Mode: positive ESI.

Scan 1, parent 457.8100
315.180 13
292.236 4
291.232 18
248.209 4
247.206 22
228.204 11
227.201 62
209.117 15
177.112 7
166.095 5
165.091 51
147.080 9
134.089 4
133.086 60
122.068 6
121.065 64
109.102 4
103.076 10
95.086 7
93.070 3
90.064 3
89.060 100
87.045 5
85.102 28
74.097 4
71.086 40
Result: Low-mass fragments fit 103.076 C5H11O2+, 95.086 C7H11+, 89.060 C4H9O2+, 87.045 C4H7O2+, 85.102 C6H13+, 71.086 C5H11+. It comes off at 17.3 min.

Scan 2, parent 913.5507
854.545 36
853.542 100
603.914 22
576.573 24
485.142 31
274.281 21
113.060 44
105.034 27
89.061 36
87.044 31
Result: Best ion formula, uncertain: C43H86KO17+. Another ion of the same compound would help confirm this. It comes off at 17.3 min.

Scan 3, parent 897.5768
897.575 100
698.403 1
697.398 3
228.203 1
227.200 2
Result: Best ion formula, uncertain: C43H86NaO17+. Another ion of the same compound would help confirm this. It comes off at 17.3 min.

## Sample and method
Sample origin: Theonella swinhoei
MS platform: Q Exactive
Strain: yellow chemotype
Project: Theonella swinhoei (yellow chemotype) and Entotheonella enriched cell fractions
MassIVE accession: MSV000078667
